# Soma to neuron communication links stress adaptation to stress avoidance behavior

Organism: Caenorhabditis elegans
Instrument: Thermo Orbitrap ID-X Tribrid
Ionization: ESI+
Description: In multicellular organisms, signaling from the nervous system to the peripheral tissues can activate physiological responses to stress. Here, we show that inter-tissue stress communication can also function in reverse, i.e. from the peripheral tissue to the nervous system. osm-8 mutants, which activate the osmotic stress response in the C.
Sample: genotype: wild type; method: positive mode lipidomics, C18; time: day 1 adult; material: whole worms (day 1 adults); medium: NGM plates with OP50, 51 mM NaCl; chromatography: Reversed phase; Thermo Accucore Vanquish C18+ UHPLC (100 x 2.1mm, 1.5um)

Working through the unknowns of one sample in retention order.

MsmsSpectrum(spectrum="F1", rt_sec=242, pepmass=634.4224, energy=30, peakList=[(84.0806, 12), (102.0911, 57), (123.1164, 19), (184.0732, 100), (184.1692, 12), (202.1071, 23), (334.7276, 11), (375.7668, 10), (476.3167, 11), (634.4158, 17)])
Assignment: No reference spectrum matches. No confident formula. Low-mass fragments fit 123.1164 C9H15+, 102.0911 C5H12NO+, 84.0806 C5H10N+. The spectrum may be mixed.

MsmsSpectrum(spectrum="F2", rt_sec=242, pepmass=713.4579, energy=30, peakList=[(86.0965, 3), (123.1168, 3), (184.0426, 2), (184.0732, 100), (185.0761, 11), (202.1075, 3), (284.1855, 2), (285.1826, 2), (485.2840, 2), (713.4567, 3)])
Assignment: Tentatively the lipid PS 32:3 (C38H68NO10P, [M+H-H2O]+). The selected precursor is its M+1 isotope peak.

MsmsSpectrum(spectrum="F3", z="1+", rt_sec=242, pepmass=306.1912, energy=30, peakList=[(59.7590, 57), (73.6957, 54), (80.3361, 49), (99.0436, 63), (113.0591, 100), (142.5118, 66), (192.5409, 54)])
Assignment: Ion formula C14H28NO6+; adduct and structure open. Some main peaks are unassigned, so the spectrum may be mixed.

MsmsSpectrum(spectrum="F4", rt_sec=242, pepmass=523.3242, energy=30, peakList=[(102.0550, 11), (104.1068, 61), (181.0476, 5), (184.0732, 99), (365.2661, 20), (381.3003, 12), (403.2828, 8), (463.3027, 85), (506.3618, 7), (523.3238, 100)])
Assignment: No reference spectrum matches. No confident formula. Precursor loses C2H4O2 to 463.3027. Low-mass fragments fit 104.1068 C5H14NO+, 102.0550 C4H8NO2+.

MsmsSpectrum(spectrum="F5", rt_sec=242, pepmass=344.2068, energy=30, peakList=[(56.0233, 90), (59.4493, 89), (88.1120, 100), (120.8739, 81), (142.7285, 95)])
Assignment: Tentative composition C17H30NO6+. Another ion of the same compound would help confirm this. Some main peaks are unassigned, so the spectrum may be mixed. The spectrum may be mixed.

MsmsSpectrum(spectrum="F6", rt_sec=242, pepmass=452.3138, energy=30, peakList=[(88.1123, 4), (89.0596, 15), (133.0858, 15), (155.0098, 8, "C3H8O5P+"), (239.1487, 9), (280.2997, 100, "C19H38N+ (C3H9O6P lost)"), (298.3095, 45, "C19H40NO+ (C3H7O5P lost)"), (378.2776, 11), (434.3027, 24, "C22H45NO5P+ (H2O lost)"), (452.3134, 25, "C22H47NO6P+ (precursor)")])
Assignment: Tentatively the lipid LPE O-17:1 (C22H46NO6P, [M+H]+).

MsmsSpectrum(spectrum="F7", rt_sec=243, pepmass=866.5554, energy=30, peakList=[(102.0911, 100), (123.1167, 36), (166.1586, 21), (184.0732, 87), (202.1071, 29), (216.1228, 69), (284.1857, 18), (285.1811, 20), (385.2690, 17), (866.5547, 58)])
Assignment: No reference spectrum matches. No confident formula. Low-mass fragments fit 166.1586 C11H20N+, 123.1167 C9H15+, 102.0911 C5H12NO+. The spectrum may be mixed.

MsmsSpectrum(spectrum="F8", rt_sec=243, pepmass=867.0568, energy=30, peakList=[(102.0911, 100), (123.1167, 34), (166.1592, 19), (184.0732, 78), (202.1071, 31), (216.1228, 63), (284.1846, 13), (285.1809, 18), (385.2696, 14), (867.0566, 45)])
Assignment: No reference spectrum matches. No confident formula. Low-mass fragments fit 123.1167 C9H15+, 102.0911 C5H12NO+. The spectrum may be mixed.

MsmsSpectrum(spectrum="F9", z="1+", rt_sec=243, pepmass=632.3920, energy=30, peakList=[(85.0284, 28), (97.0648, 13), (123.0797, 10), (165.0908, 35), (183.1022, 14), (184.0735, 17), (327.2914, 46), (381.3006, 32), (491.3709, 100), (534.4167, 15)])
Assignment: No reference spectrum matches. No confident formula. Precursor loses C2H8NO4P to 491.3709. Low-mass fragments fit 165.0908 C10H13O2+, 123.0797 C8H11O+, 97.0648 C6H9O+, 85.0284 C4H5O2+.

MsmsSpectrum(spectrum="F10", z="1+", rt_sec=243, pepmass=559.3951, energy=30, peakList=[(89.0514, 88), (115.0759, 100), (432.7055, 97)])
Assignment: Tentative composition C29H55N2O8+. Another ion of the same compound would help confirm this.

MsmsSpectrum(spectrum="F11", z="1+", rt_sec=244, pepmass=331.2056, energy=30, peakList=[(119.0853, 15, "C9H11+"), (182.8046, 4), (197.1339, 5), (225.1295, 4), (313.1937, 11, "C24H25+ (H2O lost)"), (331.2056, 100, "C24H27O+ (precursor)")])
Assignment: Tentative composition C24H27O+.
Chance of each structure for C24H26O [M+H]+: 2,6-bis[(3,4-dimethylphenyl)methylidene]cyclohexan-1-one, Cc1ccc(C=C2CCCC(=Cc3ccc(C)c(C)c3)C2=O)cc1C: 0.13; 2,6-bis[(2,4-dimethylphenyl)methylidene]cyclohexan-1-one, Cc1ccc(C=C2CCCC(=Cc3ccc(C)cc3C)C2=O)c(C)c1: 0.08; 2,6-bis[(4-ethylphenyl)methylidene]cyclohexan-1-one, CCc1ccc(C=C2CCCC(=Cc3ccc(CC)cc3)C2=O)cc1: 0.04; something else: 0.75

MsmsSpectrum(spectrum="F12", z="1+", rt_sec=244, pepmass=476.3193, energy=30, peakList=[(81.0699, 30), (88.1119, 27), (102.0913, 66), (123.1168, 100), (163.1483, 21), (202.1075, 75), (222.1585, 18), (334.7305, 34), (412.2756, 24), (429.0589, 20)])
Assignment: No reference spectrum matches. Tentative formulas, best first: C22H47NNaO8+ 0.36. Low-mass fragments fit 123.1168 C9H15+, 102.0913 C5H12NO+, 88.1119 C5H14N+, 81.0699 C6H9+. The spectrum may be mixed.

MsmsSpectrum(spectrum="F13", z="1+", rt_sec=244, pepmass=726.4702, energy=30, peakList=[(86.0962, 2), (124.9995, 1), (184.0731, 100, "C5H15NO4P+"), (185.0766, 9), (186.0772, 2)])
Assignment: Tentative composition C39H69NO9P+. Another ion of the same compound would help confirm this.

MsmsSpectrum(spectrum="F14", z="1+", rt_sec=244, pepmass=852.5380, energy=30, peakList=[(104.1067, 1), (124.9995, 2), (184.0733, 100, "C5H15NO4P+"), (185.0766, 2), (852.5364, 4, "C46H79NO11P+ (precursor)")])
Assignment: Tentative composition C46H79NO11P+. Likely class: Glycerophospholipids.

MsmsSpectrum(spectrum="F15", z="1+", rt_sec=245, pepmass=501.3422, energy=30, peakList=[(88.1119, 7), (116.0163, 6), (123.1172, 7, "C9H15+"), (159.0652, 100, "C7H11O4+"), (265.2514, 8, "C18H33O+"), (381.2981, 62, "C23H41O4+ (C4H8O4 lost)")])
Assignment: Tentatively 2,3-diacetyloxypropyl 9-acetyloxyoctadecanoate, CCCCCCCCCC(CCCCCCCC(=O)OCC(COC(C)=O)OC(C)=O)OC(C)=O or a related isomer (C27H48O8, [M+H]+).
Chance of each structure for C27H48O8 [M+H]+: 2,3-diacetyloxypropyl 12-acetyloxyoctadecanoate, CCCCCCC(CCCCCCCCCCC(=O)OCC(COC(C)=O)OC(C)=O)OC(C)=O: 0.30; CCCCCCCC(CCCCCCCCCC(=O)OCC(COC(C)=O)OC(C)=O)OC(C)=O: 0.11; 1,3-diacetyloxypropan-2-yl 10-acetyloxyoctadecanoate, CCCCCCCCC(CCCCCCCCC(=O)OC(COC(C)=O)COC(C)=O)OC(C)=O: 0.08; 2,3-diacetyloxypropyl 9-acetyloxyoctadecanoate, CCCCCCCCCC(CCCCCCCC(=O)OCC(COC(C)=O)OC(C)=O)OC(C)=O: 0.06; 2,3-diacetyloxypropyl 10-acetyloxyoctadecanoate, CCCCCCCCC(CCCCCCCCC(=O)OCC(COC(C)=O)OC(C)=O)OC(C)=O: 0.04; something else: 0.41
